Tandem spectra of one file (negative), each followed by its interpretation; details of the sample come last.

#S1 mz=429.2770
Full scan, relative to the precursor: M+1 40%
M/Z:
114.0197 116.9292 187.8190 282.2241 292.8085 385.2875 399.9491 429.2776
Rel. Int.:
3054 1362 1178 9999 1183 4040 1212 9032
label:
[C4H4NO3-] - - [C20H28N-] - [C24H37N2O2- loss of CO2] - [C25H37N2O4- precursor]
Interpretation: Tentative composition C25H37N2O4-. Confidence 0.63. Observed at 13.8 min. Energy setting: 40.
Chance of each structure for C25H38N2O4 [M-H]-: CC(NC(=O)CON=C1C=C2CCC3C(CCC4(C)C(C)CCC34)C2(C)CC1)C(=O)O (in silico): 15%; not listed: 85%

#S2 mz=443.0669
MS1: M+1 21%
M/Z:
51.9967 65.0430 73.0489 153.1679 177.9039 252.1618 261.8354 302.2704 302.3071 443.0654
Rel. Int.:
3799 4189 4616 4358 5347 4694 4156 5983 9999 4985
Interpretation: Likely inorganic or metal-containing ion. This scan alone may not settle the call. Confidence 0.78. Observed at 13.6 min. Energy setting: 40.

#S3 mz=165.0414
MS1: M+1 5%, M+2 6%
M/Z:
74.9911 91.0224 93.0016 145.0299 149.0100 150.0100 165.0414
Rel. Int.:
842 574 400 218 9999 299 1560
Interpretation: Formula candidates: C6H13OS2- 0.54. Top candidate: [M-H]- of C6H14OS2. Assuming C6H13OS2-: main product ions: 149.0100 C5H9OS2-, 91.0224 C3H7OS-, 74.9911 C2H3OS-. Observed at 13.8 min. Energy setting: 40.

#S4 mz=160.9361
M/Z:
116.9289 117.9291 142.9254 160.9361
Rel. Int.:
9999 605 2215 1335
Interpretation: Likely inorganic or metal-containing ion. Confidence 0.80. Observed at 13.8 min. Energy setting: 40.

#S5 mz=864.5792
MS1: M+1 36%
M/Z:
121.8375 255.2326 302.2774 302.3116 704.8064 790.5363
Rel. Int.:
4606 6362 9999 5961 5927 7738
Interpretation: Tentative composition C48H83NO10P-. Observed at 13.9 min. Energy setting: 40.

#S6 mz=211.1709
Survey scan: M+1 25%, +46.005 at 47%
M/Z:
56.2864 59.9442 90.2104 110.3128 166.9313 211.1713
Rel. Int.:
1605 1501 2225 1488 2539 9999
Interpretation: The ion is C13H23O2-. This scan alone may not settle the call. Observed at 13.7 min. Energy setting: 40.

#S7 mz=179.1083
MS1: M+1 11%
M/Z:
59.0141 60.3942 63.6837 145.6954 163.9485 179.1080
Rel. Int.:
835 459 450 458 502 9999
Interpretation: The ion is C11H15O2-. This scan alone may not settle the call. Observed at 13.6 min. Energy setting: 40.

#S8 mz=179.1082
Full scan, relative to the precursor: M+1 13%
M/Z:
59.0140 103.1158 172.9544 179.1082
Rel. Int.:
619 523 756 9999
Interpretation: Tentative composition C11H15O2-. Observed at 13.8 min. Energy setting: 40.

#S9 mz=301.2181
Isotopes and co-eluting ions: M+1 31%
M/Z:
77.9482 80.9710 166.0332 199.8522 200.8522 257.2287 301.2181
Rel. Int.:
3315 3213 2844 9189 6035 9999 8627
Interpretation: C20H29O2-; most likely C20H30O2 as [M-H]-. No structure assigned. Much of the strong signal is not assigned to this ion. Observed at 13.9 min. Energy setting: 40.

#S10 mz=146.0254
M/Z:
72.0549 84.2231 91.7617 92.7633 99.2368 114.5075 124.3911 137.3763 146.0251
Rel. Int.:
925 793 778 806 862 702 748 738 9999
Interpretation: Tentative composition C8H4NO2-. This scan alone may not settle the call. Observed at 13.8 min. Energy setting: 40.

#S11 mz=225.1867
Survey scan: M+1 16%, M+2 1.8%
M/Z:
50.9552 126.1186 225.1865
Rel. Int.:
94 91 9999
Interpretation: The ion is C14H25O2-. This scan alone may not settle the call. Observed at 13.9 min. Energy setting: 40.

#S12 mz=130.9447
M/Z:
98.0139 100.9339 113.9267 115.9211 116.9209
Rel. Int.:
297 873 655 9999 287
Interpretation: Likely inorganic or metal-containing ion. Confidence 0.80. Observed at 13.9 min. Energy setting: 40.

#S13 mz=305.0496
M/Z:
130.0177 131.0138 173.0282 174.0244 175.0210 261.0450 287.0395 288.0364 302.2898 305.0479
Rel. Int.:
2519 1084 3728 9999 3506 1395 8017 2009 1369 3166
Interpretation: Formula candidates: C18H10ClN2O- 0.57; C14H11FN2O3P- 0.34; C15H11ClFN2O2- 0.09. Top candidate: [M-H]- of C18H11ClN2O. Mass differences fit H2O to 287.0395. Observed at 13.8 min. Energy setting: 40.

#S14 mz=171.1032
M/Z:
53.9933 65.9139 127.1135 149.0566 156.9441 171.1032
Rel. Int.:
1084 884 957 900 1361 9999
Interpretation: Tentative composition C9H15O3-. The spectrum may be mixed. Observed at 13.9 min. Energy setting: 40.

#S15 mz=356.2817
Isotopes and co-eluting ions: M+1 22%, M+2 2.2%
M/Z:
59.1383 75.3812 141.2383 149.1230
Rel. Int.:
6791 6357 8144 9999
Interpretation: Tentative composition C20H38NO4-. This scan alone may not settle the call. Much of the strong signal is not assigned to this ion. Observed at 13.7 min. Energy setting: 40.

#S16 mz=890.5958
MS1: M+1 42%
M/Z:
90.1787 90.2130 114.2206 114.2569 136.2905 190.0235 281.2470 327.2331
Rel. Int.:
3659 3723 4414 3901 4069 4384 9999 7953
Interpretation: The ion is C50H85NO10P-. This scan alone may not settle the call. Observed at 13.8 min. Energy setting: 40.

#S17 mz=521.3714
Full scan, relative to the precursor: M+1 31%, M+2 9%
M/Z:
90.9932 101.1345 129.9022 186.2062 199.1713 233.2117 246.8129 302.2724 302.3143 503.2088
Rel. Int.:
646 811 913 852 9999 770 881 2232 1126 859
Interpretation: Formula candidates: C27H53O9- 0.42. Observed at 13.6 min. Energy setting: 40.

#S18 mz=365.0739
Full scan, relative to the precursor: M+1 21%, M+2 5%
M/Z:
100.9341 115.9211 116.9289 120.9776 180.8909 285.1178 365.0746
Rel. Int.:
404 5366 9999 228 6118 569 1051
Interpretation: Likely inorganic or metal-containing ion. Confidence 0.80. Observed at 13.6 min. Energy setting: 40.

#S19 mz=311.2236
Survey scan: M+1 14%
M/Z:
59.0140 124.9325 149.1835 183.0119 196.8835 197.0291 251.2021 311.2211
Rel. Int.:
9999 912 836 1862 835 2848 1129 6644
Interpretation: Formula candidates: C18H31O4- 0.52. Top candidate: [M-H]- of C18H32O4. Assuming C18H31O4-: peaks explained: 251.2021 C16H27O2-, 59.0140 C2H3O2-. Mass differences fit C2H4O2 to 251.2021. Observed at 13.7 min. Energy setting: 40.

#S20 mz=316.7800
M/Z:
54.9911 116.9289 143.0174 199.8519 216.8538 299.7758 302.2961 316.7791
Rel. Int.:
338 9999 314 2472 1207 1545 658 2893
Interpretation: Likely inorganic or metal-containing ion. Confidence 0.80. Observed at 13.7 min. Energy setting: 40.

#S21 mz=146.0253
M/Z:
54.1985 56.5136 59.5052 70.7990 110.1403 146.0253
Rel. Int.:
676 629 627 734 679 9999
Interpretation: Tentative composition C8H4NO2-. This scan alone may not settle the call. Observed at 13.6 min. Energy setting: 40.

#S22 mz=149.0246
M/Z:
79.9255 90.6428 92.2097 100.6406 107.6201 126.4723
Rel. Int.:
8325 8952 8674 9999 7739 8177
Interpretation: Tentative composition C8H5O3-. This scan alone may not settle the call. Much of the strong signal is not assigned to this ion. Observed at 13.8 min. Energy setting: 40.

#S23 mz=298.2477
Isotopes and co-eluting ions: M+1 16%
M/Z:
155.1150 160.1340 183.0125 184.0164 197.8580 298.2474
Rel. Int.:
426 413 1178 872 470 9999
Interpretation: The ion is C18H33O3-. What was isolated is the M+1 isotope of that ion. Observed at 13.6 min. Energy setting: 40.

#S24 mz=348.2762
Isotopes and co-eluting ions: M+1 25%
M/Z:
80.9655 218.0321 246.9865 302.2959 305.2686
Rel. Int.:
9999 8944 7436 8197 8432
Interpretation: Tentative composition C18H38NO5-. This scan alone may not settle the call. Much of the strong signal is not assigned to this ion. Observed at 13.6 min. Energy setting: 40.

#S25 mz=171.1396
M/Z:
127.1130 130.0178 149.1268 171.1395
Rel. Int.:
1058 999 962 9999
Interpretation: C10H19O2-; most likely C10H20O2 as [M-H]-. No structure assigned. The spectrum may be mixed. Observed at 13.7 min. Energy setting: 40.

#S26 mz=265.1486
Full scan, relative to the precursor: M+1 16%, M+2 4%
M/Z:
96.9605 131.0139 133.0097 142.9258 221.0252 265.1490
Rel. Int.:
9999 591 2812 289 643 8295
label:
[HO4S-] - - - - [C12H25O4S- precursor]
Interpretation: Likely Dodecyl sulfate, CCCCCCCCCCCCOS(=O)(=O)O or a close isomer (C12H26O4S, [M-H]-). This scan alone may not settle the call. Confidence 0.74. Observed at 13.6 min. Energy setting: 40.
Chance of each structure for C12H26O4S [M-H]-: Dodecyl sulfate, CCCCCCCCCCCCOS(=O)(=O)O: 74%; not listed: 26%

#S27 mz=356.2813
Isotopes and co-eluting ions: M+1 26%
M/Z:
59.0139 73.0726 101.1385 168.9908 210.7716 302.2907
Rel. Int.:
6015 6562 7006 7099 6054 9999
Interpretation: Tentative composition C20H38NO4-. This scan alone may not settle the call. Much of the strong signal is not assigned to this ion. Observed at 13.9 min. Energy setting: 40.

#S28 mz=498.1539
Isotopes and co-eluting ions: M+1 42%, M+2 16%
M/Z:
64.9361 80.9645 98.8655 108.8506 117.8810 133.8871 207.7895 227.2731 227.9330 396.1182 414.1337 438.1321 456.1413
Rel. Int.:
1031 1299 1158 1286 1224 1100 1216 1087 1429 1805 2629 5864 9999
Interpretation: Formula candidates: C24H24N3O9- 0.11. Mass differences fit C2H4O2 to 438.1321. Observed at 13.7 min. Energy setting: 40.

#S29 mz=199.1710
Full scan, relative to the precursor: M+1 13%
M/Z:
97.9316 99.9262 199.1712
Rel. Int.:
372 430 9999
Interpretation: The ion is C12H23O2-. Observed at 13.6 min. Energy setting: 40.

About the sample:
Organism or sample type: Mus musculus
MS platform: Thermo Q Exactive HF hybrid Orbitrap
Material: anterior cingulate cortex
Genotype: Shank3b knockout
This injection: treatment: KO; sample source: Anterior Cingulate Cortex; chromatography: Reversed phase; Thermo Hypersil GOLD aQ (100 x 2.1mm,1.9um)
Study: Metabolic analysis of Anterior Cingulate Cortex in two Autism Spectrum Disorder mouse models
